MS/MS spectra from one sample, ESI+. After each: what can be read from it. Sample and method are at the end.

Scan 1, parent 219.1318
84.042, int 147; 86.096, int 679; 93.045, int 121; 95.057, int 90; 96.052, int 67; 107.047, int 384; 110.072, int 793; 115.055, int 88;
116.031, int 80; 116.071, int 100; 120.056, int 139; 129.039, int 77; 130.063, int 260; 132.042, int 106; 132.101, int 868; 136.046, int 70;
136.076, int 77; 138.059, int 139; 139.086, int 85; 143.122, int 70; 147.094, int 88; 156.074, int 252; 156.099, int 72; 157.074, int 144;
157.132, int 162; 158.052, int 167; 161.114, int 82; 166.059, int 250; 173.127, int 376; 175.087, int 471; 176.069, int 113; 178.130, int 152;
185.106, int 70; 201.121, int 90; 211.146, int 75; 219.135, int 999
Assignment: Best ion formula, uncertain: C9H19N2O4+. Likely class: Carboxylic acids and derivatives. It comes off at 0.5 min.
Peak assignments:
  m/z 86.096 C5H12N+
  m/z 93.045 C5H5N2+
  m/z 107.047 C7H7O+
  m/z 116.071 C5H10NO2+
  m/z 120.056 C8H8O+•
  m/z 132.101 C6H14NO2+ (loss of C3H5NO2)
  m/z 136.076 C8H10NO+ (loss of CH9NO3)
  m/z 139.086 C7H11N2O+ (loss of C2H8O3)
  m/z 173.127 C8H17N2O2+ (loss of CH2O2)
  m/z 219.135 C9H19N2O4+ (precursor)

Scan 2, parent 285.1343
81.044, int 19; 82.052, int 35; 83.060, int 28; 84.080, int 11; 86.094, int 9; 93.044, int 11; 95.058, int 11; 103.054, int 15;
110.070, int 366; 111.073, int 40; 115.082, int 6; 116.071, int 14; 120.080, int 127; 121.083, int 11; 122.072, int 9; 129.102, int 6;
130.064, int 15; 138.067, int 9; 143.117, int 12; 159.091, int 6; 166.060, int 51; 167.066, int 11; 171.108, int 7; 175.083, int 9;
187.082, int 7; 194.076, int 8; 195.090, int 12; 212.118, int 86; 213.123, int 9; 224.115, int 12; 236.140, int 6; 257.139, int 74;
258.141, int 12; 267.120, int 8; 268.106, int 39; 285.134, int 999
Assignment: [M+H]+ of C15H16N4O2; a weak lead is CYCLO(-HIS-PHE), O=C1NC(Cc2cnc[nH]2)C(=O)NC1Cc1ccccc1 or something close to it. Likely class: Carboxylic acids and derivatives. It comes off at 0.8 min.
Peak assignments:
  m/z 81.044 C4H5N2+
  m/z 83.060 C4H7N2+
  m/z 103.054 C8H7+
  m/z 110.070 C5H8N3+
  m/z 120.080 C8H10N+
  m/z 166.060 C7H8N3O2+
  m/z 212.118 C13H14N3+ (loss of C2H3NO2)
  m/z 257.139 C14H17N4O+ (loss of CO)
  m/z 268.106 C15H14N3O2+ (loss of NH3)
  m/z 285.134 C15H17N4O2+ (precursor)
Ranked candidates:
  CYCLO(-HIS-PHE), O=C1NC(Cc2cnc[nH]2)C(=O)NC1Cc1ccccc1 as [M+H]+: 70%
  Phe-his, NC(Cc1ccccc1)C(=O)NC(Cc1cnc[nH]1)C(=O)O as [M+H-H2O]+: 9%
  not listed: 21%

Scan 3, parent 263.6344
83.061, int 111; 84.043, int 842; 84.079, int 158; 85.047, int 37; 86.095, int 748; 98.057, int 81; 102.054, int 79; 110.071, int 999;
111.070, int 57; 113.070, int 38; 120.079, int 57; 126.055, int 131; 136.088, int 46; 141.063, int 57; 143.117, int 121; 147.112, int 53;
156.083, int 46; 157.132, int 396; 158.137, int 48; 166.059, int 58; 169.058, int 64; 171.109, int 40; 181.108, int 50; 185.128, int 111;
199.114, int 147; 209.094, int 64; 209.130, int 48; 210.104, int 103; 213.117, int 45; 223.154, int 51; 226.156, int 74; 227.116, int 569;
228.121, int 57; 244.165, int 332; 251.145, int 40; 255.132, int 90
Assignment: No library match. No confident formula. It comes off at 0.6 min.

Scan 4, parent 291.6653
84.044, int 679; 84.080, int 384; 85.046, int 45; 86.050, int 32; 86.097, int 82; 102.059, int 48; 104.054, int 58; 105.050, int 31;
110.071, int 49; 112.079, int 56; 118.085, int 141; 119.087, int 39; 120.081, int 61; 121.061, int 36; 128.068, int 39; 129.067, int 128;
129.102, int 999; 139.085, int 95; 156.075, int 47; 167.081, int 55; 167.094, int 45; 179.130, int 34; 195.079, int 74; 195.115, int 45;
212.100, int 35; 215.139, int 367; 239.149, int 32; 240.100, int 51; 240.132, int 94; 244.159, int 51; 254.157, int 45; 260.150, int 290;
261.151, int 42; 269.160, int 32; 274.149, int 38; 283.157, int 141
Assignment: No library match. No confident formula. By mass alone: 84.080 C5H10N+, 84.044 C4H6NO+. Possible markers: 84.080 (lysine or pipecolate immonium), 84.044 (glutamate or glutamine fragment). It comes off at 0.7 min.

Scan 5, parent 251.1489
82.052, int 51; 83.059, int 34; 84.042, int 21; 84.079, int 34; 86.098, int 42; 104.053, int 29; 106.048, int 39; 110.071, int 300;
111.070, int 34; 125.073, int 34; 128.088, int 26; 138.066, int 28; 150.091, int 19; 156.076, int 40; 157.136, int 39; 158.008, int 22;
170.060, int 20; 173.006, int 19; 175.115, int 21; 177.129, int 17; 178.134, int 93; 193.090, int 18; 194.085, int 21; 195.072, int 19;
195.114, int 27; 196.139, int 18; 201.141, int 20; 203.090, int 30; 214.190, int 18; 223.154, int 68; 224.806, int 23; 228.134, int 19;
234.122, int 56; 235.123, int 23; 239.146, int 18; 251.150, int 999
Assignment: Best ion formula, uncertain: C12H19N4O2+. Likely class: Carboxylic acids and derivatives. It comes off at 0.6 min.
Peak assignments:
  m/z 84.079 C5H10N+
  m/z 110.071 C5H8N3+
  m/z 138.066 C6H8N3O+
  m/z 150.091 C9H12NO+
  m/z 156.076 C6H10N3O2+ (loss of C6H9N)
  m/z 223.154 C11H19N4O+ (loss of CO)
  m/z 234.122 C12H16N3O2+ (loss of NH3)
  m/z 251.150 C12H19N4O2+ (precursor)

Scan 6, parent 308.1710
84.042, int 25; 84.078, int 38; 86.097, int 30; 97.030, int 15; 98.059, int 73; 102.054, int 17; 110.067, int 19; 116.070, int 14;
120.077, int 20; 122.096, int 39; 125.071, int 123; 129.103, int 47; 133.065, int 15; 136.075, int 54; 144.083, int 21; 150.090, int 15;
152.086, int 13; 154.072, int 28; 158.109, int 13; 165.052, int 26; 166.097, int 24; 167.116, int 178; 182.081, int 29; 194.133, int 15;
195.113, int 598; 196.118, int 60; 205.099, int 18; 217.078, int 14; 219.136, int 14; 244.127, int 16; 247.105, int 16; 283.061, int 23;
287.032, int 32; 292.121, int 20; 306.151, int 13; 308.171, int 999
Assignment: Ion C14H22N5O3+, likely [M+H]+ of C14H21N5O3; structure open. It comes off at 0.5 min.
Peak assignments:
  m/z 86.097 C5H12N+
  m/z 98.059 C5H8NO+
  m/z 122.096 C8H12N+
  m/z 125.071 C6H9N2O+
  m/z 129.103 C6H13N2O+
  m/z 136.075 C8H10NO+
  m/z 154.072 C5H8N5O+
  m/z 167.116 C7H13N5+•
  m/z 182.081 C9H12NO3+
  m/z 195.113 C10H15N2O2+
  m/z 308.171 C14H22N5O3+ (precursor)

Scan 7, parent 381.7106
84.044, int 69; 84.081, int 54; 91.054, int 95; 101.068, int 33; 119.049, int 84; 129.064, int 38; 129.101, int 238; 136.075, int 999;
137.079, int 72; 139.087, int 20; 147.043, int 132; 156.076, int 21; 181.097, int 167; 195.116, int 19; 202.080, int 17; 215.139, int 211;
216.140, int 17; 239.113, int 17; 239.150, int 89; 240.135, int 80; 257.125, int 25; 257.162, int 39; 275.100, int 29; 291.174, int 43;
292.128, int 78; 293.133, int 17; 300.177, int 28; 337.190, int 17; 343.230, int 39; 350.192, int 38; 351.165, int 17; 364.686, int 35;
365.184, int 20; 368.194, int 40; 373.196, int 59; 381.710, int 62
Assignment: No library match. No confident formula. By mass alone: 91.054 C7H7+, 84.081 C5H10N+, 84.044 C4H6NO+. It comes off at 0.6 min.

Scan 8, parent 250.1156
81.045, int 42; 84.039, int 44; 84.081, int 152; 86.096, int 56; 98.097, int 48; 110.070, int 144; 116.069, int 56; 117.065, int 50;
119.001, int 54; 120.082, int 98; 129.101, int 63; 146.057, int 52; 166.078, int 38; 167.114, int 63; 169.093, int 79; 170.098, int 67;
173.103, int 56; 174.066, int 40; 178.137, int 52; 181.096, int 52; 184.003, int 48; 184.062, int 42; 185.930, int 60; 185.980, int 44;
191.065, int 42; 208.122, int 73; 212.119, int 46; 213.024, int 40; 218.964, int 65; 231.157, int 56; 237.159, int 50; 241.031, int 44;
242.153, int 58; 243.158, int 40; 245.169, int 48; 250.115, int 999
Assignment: Ion formula C10H17N3NaO3+; adduct and structure open. This ion alone may not settle the call. It comes off at 0.7 min.

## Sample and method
Mass spectrometer: maXis
Study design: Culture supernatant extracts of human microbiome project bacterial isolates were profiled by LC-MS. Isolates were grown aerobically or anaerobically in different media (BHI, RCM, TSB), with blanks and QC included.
Run type: blank
Method: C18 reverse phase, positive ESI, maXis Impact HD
Dataset: HMP cultures full set
Tags: bacteria, cultures, gut
